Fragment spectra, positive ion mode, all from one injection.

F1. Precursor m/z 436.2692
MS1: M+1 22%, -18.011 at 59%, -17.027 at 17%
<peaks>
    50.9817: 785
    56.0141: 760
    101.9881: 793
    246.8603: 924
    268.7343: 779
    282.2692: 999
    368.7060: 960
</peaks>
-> Ion formula probably C24H38NO6+. A better scan would help confirm this. Some main peaks are unassigned, so the spectrum may be mixed. RT 537 s. CE 23.

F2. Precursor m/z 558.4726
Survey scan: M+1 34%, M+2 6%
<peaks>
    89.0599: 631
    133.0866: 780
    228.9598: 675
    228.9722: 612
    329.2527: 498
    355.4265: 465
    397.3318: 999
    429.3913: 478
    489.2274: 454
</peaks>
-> Ion formula probably C32H64NO6+. RT 538 s. CE 23.

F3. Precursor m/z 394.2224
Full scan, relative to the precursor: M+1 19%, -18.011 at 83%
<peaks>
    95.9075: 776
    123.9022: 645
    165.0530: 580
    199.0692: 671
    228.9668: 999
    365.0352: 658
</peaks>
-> Ion formula probably C21H32NO6+. Another ion of the same compound would help confirm this. RT 538 s. CE 23.

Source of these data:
Source: Homo sapiens
MS platform: Thermo Orbitrap Exploris 240
Preparation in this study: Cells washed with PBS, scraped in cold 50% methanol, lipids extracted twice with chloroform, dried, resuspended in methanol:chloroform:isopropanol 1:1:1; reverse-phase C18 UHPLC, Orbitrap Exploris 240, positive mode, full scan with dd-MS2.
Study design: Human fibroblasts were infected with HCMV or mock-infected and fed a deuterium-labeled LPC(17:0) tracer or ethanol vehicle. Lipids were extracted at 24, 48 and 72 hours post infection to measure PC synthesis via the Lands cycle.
Treatment: HCMV infection (TB40/E-GFP)
Material: cultured fibroblast cells
Strain: HFF-hTERT fibroblasts
Time: 48 hours post infection
Project: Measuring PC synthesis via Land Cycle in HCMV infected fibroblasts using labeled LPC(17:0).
